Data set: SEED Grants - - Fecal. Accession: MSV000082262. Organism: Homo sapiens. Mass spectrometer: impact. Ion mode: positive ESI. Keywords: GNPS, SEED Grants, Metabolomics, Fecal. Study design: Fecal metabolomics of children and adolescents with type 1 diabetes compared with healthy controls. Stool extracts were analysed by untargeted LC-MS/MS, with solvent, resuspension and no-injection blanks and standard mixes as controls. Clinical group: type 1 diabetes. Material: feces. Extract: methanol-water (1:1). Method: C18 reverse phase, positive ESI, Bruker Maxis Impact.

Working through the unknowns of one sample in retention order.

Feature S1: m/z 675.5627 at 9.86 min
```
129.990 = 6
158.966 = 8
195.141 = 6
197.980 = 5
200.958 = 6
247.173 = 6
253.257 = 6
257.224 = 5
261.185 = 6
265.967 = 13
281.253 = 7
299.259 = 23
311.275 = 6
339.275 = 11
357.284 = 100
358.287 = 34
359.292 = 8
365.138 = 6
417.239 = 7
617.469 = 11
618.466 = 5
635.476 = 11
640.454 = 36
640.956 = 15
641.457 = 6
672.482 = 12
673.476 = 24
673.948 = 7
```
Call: Ion formula probably C42H75O6+. A better scan would help confirm this. Much of the strong signal is not assigned to this ion.

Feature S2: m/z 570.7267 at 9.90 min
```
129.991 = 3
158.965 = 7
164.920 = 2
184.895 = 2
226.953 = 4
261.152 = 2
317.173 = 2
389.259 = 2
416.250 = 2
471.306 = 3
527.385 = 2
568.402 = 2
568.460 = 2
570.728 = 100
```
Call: Reads as inorganic or metal-containing ion. A better scan would help confirm this.

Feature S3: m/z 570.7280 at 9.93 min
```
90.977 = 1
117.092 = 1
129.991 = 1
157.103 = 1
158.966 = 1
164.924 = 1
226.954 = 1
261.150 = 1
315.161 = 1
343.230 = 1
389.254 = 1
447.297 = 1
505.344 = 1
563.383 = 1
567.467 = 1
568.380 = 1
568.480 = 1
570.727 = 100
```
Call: Reads as inorganic or metal-containing ion. A better scan would help confirm this.

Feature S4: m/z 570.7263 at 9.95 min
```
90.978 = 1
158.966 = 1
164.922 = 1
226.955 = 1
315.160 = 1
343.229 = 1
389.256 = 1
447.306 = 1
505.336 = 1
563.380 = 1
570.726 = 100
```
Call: Reads as inorganic or metal-containing ion. A better scan would help confirm this.

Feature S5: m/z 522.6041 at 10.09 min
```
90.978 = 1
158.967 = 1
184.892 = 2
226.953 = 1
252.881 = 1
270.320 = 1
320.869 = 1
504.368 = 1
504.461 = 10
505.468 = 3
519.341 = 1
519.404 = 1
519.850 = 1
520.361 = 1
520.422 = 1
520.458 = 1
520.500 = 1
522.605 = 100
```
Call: Reads as inorganic or metal-containing ion. A better scan would help confirm this.

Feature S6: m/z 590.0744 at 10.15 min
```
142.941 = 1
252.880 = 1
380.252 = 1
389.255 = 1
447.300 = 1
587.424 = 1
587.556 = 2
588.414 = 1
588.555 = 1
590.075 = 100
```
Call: Reads as inorganic or metal-containing ion. A better scan would help confirm this.

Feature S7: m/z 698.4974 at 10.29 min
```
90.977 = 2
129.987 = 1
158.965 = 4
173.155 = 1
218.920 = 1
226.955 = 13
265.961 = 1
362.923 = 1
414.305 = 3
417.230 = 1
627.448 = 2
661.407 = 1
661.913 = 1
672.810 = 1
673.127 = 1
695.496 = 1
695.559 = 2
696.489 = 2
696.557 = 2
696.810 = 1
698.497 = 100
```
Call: Reads as inorganic or metal-containing ion. A better scan would help confirm this.

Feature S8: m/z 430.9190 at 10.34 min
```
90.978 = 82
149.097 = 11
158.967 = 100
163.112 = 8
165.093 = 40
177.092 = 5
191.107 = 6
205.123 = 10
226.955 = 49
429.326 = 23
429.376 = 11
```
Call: Reads as inorganic or metal-containing ion.

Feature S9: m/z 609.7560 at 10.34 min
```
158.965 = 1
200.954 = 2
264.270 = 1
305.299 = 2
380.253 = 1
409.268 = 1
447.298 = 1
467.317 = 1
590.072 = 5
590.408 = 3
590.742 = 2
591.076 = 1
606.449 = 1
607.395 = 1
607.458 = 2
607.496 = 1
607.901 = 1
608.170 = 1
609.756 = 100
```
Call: Reads as inorganic or metal-containing ion. A better scan would help confirm this.

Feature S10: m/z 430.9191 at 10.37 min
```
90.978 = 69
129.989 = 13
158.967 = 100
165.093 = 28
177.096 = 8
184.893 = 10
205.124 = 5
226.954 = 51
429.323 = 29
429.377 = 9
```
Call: Reads as inorganic or metal-containing ion. A better scan would help confirm this.

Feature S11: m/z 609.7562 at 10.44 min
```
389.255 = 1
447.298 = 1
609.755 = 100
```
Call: Reads as inorganic or metal-containing ion. A better scan would help confirm this.

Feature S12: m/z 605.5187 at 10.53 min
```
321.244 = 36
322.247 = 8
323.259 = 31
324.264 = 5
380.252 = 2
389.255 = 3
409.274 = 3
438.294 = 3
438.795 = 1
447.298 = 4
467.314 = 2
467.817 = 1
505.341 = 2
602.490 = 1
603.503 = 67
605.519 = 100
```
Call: Ion formula probably C36H70NaO5+. Another ion of the same compound would help confirm this.

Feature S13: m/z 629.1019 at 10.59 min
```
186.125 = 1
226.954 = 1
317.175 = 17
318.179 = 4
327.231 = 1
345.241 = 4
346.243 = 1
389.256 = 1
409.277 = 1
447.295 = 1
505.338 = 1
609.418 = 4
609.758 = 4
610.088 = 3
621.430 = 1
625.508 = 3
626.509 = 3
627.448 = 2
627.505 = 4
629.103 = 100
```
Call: Reads as inorganic or metal-containing ion. A better scan would help confirm this.

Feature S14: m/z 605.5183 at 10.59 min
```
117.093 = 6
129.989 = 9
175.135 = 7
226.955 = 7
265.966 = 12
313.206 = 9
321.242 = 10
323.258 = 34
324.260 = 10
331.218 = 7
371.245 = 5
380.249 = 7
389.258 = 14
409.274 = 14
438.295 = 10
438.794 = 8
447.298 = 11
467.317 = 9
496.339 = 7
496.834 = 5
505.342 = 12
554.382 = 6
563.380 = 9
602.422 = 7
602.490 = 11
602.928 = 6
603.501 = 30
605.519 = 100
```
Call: Ion formula probably C36H70NaO5+. Another ion of the same compound would help confirm this.

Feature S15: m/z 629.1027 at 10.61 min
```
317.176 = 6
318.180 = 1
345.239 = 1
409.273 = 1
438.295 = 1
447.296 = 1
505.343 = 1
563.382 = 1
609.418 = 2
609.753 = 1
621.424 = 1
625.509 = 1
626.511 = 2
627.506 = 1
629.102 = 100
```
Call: Reads as inorganic or metal-containing ion. A better scan would help confirm this.
